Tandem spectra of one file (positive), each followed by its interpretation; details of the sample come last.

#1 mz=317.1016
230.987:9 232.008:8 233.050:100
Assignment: Composition C17H17O6+; not identified further. This scan alone may not settle the call. Some main peaks are unassigned, so the spectrum may be mixed. tR 75.3 min. Energy setting: 35.

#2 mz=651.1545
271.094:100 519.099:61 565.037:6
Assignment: Composition C29H31O17+; not identified further. This scan alone may not settle the call. tR 75.4 min. Energy setting: 35.

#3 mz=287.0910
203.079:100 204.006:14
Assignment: Composition C16H15O5+; not identified further. This scan alone may not settle the call. Some main peaks are unassigned, so the spectrum may be mixed. tR 75.5 min. Energy setting: 35.

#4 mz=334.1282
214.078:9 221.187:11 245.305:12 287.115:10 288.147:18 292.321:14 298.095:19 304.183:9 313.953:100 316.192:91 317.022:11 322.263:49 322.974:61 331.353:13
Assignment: Best ion formula, uncertain: C17H20NO6+. Another ion of the same compound would help confirm this. Some main peaks are unassigned, so the spectrum may be mixed. The spectrum may be mixed. tR 75.5 min. Energy setting: 35.

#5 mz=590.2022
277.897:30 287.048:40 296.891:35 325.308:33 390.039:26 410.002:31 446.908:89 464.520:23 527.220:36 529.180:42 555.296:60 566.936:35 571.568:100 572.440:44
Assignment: Composition C32H32NO10+; not identified further. Another ion of the same compound would help confirm this. Some main peaks are unassigned, so the spectrum may be mixed. tR 75.6 min. Energy setting: 35.

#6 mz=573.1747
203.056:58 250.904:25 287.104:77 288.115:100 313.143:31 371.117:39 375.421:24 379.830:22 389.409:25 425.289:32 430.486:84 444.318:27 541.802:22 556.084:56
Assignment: Composition C32H29O10+; not identified further. Another ion of the same compound would help confirm this. Some main peaks are unassigned, so the spectrum may be mixed. tR 75.6 min. Energy setting: 35.

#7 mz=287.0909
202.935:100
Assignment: Composition C16H15O5+; not identified further. This scan alone may not settle the call. Some main peaks are unassigned, so the spectrum may be mixed. tR 75.8 min. Energy setting: 35.

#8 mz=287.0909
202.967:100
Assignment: Composition C16H15O5+; not identified further. This scan alone may not settle the call. Some main peaks are unassigned, so the spectrum may be mixed. tR 75.9 min. Energy setting: 35.

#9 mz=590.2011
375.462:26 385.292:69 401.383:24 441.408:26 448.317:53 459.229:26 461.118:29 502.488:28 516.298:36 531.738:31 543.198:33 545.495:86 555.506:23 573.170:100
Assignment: Best ion formula, uncertain: C32H32NO10+. Another ion of the same compound would help confirm this. Some main peaks are unassigned, so the spectrum may be mixed. tR 75.9 min. Energy setting: 35.

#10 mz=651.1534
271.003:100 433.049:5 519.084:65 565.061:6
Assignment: Ranked ion formulas (unconfirmed): C40H25F2N2O3S+ 0.21. tR 76.0 min. Energy setting: 35.

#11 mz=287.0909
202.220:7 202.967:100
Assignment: Composition C16H15O5+; not identified further. This scan alone may not settle the call. Some main peaks are unassigned, so the spectrum may be mixed. tR 76.4 min. Energy setting: 35.

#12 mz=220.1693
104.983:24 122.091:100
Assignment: Composition C14H22NO+; not identified further. This scan alone may not settle the call. Some main peaks are unassigned, so the spectrum may be mixed. tR 76.4 min. Energy setting: 35.

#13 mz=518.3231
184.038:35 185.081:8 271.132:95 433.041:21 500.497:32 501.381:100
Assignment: Composition C26H49NO7P+; not identified further. This scan alone may not settle the call. Some main peaks are unassigned, so the spectrum may be mixed. tR 76.4 min. Energy setting: 35.

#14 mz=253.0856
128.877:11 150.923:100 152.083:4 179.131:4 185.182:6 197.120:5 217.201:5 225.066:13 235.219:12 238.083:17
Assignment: Composition C16H13O3+; not identified further. This scan alone may not settle the call. Some main peaks are unassigned, so the spectrum may be mixed. tR 76.5 min. Energy setting: 35.

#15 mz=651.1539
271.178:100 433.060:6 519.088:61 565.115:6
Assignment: Composition C29H31O17+; not identified further. This scan alone may not settle the call. Some main peaks are unassigned, so the spectrum may be mixed. tR 76.6 min. Energy setting: 35.

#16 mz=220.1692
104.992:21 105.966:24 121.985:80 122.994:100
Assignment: Composition C14H22NO+; not identified further. This scan alone may not settle the call. Some main peaks are unassigned, so the spectrum may be mixed. tR 76.9 min. Energy setting: 35.

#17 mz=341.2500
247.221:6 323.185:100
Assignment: Best ion formula, uncertain: C20H37O2S+. This scan alone may not settle the call. Some main peaks are unassigned, so the spectrum may be mixed. tR 76.9 min. Energy setting: 35.

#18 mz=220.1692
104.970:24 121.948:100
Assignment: Composition C14H22NO+; not identified further. This scan alone may not settle the call. Some main peaks are unassigned, so the spectrum may be mixed. tR 76.9 min. Energy setting: 35.

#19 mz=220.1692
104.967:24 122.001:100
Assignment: Composition C14H22NO+; not identified further. This scan alone may not settle the call. Some main peaks are unassigned, so the spectrum may be mixed. tR 76.9 min. Energy setting: 35.

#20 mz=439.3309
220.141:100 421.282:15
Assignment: Best ion formula, uncertain: C28H43N2O2+. Another ion of the same compound would help confirm this. Some main peaks are unassigned, so the spectrum may be mixed. tR 76.9 min. Energy setting: 35.

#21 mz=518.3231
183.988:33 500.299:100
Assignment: Composition C26H49NO7P+; not identified further. This scan alone may not settle the call. Some main peaks are unassigned, so the spectrum may be mixed. tR 77.0 min. Energy setting: 35.

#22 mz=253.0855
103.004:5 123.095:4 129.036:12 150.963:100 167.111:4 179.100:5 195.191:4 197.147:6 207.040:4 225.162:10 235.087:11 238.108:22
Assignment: Best ion formula, uncertain: C16H13O3+. This scan alone may not settle the call. Some main peaks are unassigned, so the spectrum may be mixed. tR 77.1 min. Energy setting: 35.

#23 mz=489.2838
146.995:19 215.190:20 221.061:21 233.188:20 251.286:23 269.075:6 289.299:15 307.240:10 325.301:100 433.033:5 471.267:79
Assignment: Best ion formula, uncertain: C28H41O7+. This scan alone may not settle the call. Some main peaks are unassigned, so the spectrum may be mixed. tR 77.1 min. Energy setting: 35.

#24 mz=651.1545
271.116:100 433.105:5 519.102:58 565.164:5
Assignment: Composition C29H31O17+; not identified further. This scan alone may not settle the call. tR 77.1 min. Energy setting: 35.

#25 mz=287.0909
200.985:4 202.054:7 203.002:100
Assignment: Composition C16H15O5+; not identified further. This scan alone may not settle the call. Some main peaks are unassigned, so the spectrum may be mixed. tR 77.4 min. Energy setting: 35.

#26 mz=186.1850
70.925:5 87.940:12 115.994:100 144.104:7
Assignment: Composition C11H24NO+; not identified further. This scan alone may not settle the call. Some main peaks are unassigned, so the spectrum may be mixed. tR 77.4 min. Energy setting: 35.

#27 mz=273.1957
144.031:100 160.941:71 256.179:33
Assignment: Composition C17H25N2O+; not identified further. This scan alone may not settle the call. Some main peaks are unassigned, so the spectrum may be mixed. tR 77.7 min. Energy setting: 35.

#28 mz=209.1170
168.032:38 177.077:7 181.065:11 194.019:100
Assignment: Composition C12H17O3+; not identified further. This scan alone may not settle the call. Some main peaks are unassigned, so the spectrum may be mixed. tR 77.8 min. Energy setting: 35.

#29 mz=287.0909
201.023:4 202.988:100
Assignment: Composition C16H15O5+; not identified further. This scan alone may not settle the call. Some main peaks are unassigned, so the spectrum may be mixed. tR 78.0 min. Energy setting: 35.

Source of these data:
Listed for the study as a whole: Petroselinum crispum, blank sample
Acquired on: LTQ-FT (Thermo Fisher Scientific)
Sample metadata: treatment: greenhouse grown, 34S labeled; organism: Petroselinum crispum; cultivar: Paramount; tissue: shoot
Data set: LC-MS analysis of parsley
